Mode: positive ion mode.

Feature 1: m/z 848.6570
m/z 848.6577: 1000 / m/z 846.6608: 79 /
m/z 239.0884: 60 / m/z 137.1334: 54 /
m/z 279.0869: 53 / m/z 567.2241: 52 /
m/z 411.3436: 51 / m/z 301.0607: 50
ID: Best ion formula, uncertain: C48H91NNaO9+. This ion alone may not settle the call. Elutes at 10.9 min.

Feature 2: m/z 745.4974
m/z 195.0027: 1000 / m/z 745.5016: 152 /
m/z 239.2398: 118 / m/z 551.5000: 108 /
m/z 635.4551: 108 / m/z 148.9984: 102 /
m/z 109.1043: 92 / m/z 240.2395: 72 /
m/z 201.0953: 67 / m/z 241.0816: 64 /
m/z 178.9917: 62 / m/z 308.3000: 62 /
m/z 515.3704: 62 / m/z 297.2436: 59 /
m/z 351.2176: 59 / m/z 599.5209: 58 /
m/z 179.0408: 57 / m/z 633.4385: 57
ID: Best ion formula, uncertain: C38H75NaO10P+. Elutes at 11.0 min.
Assigned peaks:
195.0027: C3H9NaO6P+
297.2436: C18H33O3+
351.2176: C20H31O5+
515.3704: C25H56O8P+
599.5209: C36H71O6+
745.5016: C38H75NaO10P+ (precursor)

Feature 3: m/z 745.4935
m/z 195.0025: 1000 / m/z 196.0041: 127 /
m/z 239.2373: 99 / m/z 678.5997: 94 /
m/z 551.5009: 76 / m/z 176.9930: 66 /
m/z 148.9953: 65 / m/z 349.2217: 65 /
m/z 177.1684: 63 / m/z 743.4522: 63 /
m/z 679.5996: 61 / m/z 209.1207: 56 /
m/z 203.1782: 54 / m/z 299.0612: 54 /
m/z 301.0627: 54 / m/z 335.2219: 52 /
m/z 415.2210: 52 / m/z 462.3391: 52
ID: Best ion formula, uncertain: C38H75NaO10P+. Elutes at 11.4 min.
Assigned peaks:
176.9930: C3H7NaO5P+
195.0025: C3H9NaO6P+
203.1782: C15H23+
239.2373: C16H31O+
335.2219: C20H31O4+
349.2217: C17H33O7+
415.2210: C19H37NaO6P+

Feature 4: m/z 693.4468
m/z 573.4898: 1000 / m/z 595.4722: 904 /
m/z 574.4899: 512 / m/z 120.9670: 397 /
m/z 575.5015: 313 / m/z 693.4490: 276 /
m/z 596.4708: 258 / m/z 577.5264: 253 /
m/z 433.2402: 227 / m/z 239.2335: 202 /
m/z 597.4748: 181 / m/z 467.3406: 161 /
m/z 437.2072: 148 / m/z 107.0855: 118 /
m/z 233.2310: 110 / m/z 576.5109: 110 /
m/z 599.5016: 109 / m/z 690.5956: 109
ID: Best ion formula, uncertain: C37H67NaO8P+. This scan alone may not settle the call. Elutes at 11.5 min.

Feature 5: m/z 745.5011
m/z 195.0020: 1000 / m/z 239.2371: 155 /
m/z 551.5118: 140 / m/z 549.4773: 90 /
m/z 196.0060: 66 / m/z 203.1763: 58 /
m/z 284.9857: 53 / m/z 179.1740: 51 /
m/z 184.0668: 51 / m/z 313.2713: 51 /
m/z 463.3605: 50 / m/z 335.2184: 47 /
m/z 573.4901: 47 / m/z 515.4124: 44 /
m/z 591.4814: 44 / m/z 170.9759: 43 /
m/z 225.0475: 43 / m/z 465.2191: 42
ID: C38H75NaO10P+; most likely C38H75O10P as [M+Na]+. No structure assigned. Elutes at 11.8 min.
Assigned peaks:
195.0020: C3H9NaO6P+
239.2371: C16H31O+
335.2184: C18H32NaO4+
463.3605: C25H51O7+
573.4901: C37H65O4+

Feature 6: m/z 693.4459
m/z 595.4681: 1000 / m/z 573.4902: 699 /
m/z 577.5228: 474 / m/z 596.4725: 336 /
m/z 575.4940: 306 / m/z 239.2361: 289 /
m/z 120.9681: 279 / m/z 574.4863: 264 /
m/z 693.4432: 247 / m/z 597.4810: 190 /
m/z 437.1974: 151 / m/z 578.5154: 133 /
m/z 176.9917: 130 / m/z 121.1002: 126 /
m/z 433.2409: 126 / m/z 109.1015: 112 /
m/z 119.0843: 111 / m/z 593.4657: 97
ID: Best ion formula, uncertain: C37H67NaO8P+. This scan alone may not settle the call. Elutes at 12.0 min.

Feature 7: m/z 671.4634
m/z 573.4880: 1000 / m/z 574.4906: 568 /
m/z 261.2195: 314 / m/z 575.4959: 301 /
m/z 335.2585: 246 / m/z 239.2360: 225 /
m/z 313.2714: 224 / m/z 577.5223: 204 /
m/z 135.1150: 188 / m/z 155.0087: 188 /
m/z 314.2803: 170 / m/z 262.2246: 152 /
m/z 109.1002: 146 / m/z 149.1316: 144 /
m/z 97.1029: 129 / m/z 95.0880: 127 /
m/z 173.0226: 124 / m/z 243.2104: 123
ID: The ion is C37H68O8P+. This scan alone may not settle the call. Elutes at 12.2 min.

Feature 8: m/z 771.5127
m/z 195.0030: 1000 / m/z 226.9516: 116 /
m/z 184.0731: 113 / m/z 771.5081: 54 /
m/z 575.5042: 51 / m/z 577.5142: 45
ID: C40H77NaO10P+; most likely C40H77O10P as [M+Na]+. No structure assigned. Likely class: Glycerophospholipids. Elutes at 12.3 min.
Assigned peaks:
184.0731: C9H12O4+•
195.0030: C3H9NaO6P+
575.5042: C37H67O4+
577.5142: C35H70NaO4+
771.5081: C40H77NaO10P+ (precursor)

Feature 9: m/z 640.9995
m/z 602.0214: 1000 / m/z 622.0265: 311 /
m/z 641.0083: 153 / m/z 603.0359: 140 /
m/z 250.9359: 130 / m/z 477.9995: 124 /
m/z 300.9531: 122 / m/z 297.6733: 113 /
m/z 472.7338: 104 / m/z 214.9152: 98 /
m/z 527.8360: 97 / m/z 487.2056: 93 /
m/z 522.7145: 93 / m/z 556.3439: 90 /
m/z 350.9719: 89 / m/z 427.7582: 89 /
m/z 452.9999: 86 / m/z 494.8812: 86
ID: Reads as inorganic or metal-containing ion. Elutes at 12.7 min.

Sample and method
Organism or sample type: Atta texana
MS platform: maXis
Setting: fungus garden layer A
Material: fungus garden
Extract: dichloromethane-methanol (2:1)
Method: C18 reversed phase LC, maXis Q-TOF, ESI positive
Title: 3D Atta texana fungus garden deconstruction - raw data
